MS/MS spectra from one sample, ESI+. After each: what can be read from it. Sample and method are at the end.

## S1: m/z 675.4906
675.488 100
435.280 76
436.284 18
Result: Likely formula C37H68N2O7 ([M+Na]+, ion C37H68N2NaO7+). Likely class: Carboxylic acids and derivatives. (p = 0.86). Retention 744 s.
Peaks: 675.488: C37H68N2NaO7+ (precursor); 435.280: C22H40N2NaO5+
Structure candidates for C37H68N2O7 [M+Na]+, most likely first: 42% CC(C)CCCCCCCC=CCCC(=O)OC(CCCCCCCCCCCC(C)C)CC(=O)NCC(=O)NC(CO)C(=O)O; 6% CCCCCC=CCCCCCCCC(=O)OC(CCCCCCCC)CCCCCCCC(=O)NCC(=O)NC(CO)C(=O)O; 5% COC(=O)C(CO)NC(=O)CNC(=O)CC(CCCCCCCCCCC(C)C)OC(=O)CCC=CCCCCCCCC(C)C (in silico); 47% something else

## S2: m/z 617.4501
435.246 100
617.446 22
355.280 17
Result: Best ion formula, uncertain: C36H66KO5+. This ion alone may not settle the call. Much of the strong signal is not assigned to this ion. Retention 724 s.

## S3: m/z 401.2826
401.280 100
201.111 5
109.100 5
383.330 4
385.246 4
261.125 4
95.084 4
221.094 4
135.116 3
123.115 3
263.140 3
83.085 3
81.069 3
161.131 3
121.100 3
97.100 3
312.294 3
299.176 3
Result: Low-mass fragments fit 135.116 C10H15+, 121.100 C9H13+, 109.100 C8H13+, 83.085 C6H11+, 81.069 C6H9+. Retention 691 s.

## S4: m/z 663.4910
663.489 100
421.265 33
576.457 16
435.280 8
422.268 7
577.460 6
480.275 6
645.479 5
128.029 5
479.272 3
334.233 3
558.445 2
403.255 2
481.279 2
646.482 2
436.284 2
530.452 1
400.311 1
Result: [M+Na]+ of C36H68N2O7; a weak lead is Topostin D (D640), CCCCCCCCCCCCCC(CC(=O)NCC(=O)NC(CO)C(=O)O)OC(=O)CCCCCCCCCCCC(C)C or something close to it. Likely class: Carboxylic acids and derivatives. (p = 0.52). Retention 749 s.
Peaks: 663.489: C36H68N2NaO7+ (precursor); 645.479: C36H66N2NaO6+; 576.457: C33H63NNaO5+; 558.445: C33H61NNaO4+; 530.452: C32H61NNaO3+; 435.280: C22H40N2NaO5+; 421.265: C21H38N2NaO5+; 403.255: C21H36N2NaO4+; 334.233: C18H33NNaO3+
Structure candidates for C36H68N2O7 [M+Na]+, most likely first: 30% CC(C)CCCCCCCCCCCC(=O)OC(CCCCCCCCCCC(C)C)CC(=O)NCC(=O)NC(CO)C(=O)O; 7% Topostin D (D640), CCCCCCCCCCCCCC(CC(=O)NCC(=O)NC(CO)C(=O)O)OC(=O)CCCCCCCCCCCC(C)C; 5% NAGlySer 15:0/16:0, CCCCCCCCCCCCCCC(=O)OC(CCCCCCCC)CCCCCCC(=O)NCC(=O)NC(CO)C(=O)O; 4% CC(C)CCCCCCCCCCCC(CC(=O)NCC(=O)NC(CO)C(=O)O)OC(=O)CCCCCCCCCCC(C)C (in silico); 54% something else

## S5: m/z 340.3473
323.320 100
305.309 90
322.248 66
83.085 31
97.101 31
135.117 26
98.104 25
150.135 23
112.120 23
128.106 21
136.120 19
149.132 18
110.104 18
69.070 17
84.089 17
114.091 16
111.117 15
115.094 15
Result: Best ion formula, uncertain: C22H44NO+. The selected precursor is its M+2 isotope peak. Retention 694 s.

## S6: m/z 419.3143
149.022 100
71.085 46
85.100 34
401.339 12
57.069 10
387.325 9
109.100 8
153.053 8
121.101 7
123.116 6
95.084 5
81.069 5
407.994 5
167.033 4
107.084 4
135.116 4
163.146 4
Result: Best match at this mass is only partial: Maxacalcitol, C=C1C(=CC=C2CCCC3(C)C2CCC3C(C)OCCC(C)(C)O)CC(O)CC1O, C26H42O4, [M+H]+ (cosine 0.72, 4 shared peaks). Tentative formulas, best first: C26H43O4+, score 0.90. Under C26H43O4+: main product ions: 167.033 C8H7O4+, 153.053 C8H9O3+, 149.022 C8H5O3+, 135.116 C10H15+, 123.116 C9H15+, 121.101 C9H13+, 109.100 C8H13+, 107.084 C8H11+, 95.084 C7H11+, 85.100 C6H13+, 81.069 C6H9+, 71.085 C5H11+, 57.069 C4H9+. Retention 691 s.

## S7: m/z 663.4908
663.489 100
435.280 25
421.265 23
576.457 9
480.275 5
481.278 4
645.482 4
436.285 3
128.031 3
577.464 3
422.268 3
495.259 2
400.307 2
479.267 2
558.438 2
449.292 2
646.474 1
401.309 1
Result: [M+Na]+ of C36H68N2O7; a weak lead is Topostin D (D640), CCCCCCCCCCCCCC(CC(=O)NCC(=O)NC(CO)C(=O)O)OC(=O)CCCCCCCCCCCC(C)C or something close to it. Likely class: Carboxylic acids and derivatives. (p = 0.52). Retention 751 s.
Peaks: 663.489: C36H68N2NaO7+ (precursor); 435.280: C22H40N2NaO5+; 421.265: C21H38N2NaO5+; 128.031: C3H7NNaO3+
Structure candidates for C36H68N2O7 [M+Na]+, most likely first: 30% CC(C)CCCCCCCCCCCC(=O)OC(CCCCCCCCCCC(C)C)CC(=O)NCC(=O)NC(CO)C(=O)O; 7% Topostin D (D640), CCCCCCCCCCCCCC(CC(=O)NCC(=O)NC(CO)C(=O)O)OC(=O)CCCCCCCCCCCC(C)C; 5% NAGlySer 15:0/16:0, CCCCCCCCCCCCCCC(=O)OC(CCCCCCCC)CCCCCCC(=O)NCC(=O)NC(CO)C(=O)O; 4% CC(C)CCCCCCCCCCCC(CC(=O)NCC(=O)NC(CO)C(=O)O)OC(=O)CCCCCCCCCCC(C)C (in silico); 54% something else

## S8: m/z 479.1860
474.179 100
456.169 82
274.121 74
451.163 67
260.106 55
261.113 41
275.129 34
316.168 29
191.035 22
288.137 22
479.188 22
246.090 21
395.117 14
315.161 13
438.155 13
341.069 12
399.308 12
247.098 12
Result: Not annotated. Retention 686 s.

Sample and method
Source given for the study: environmental samples
Acquired on: LTQ Orbitrap Elite
Study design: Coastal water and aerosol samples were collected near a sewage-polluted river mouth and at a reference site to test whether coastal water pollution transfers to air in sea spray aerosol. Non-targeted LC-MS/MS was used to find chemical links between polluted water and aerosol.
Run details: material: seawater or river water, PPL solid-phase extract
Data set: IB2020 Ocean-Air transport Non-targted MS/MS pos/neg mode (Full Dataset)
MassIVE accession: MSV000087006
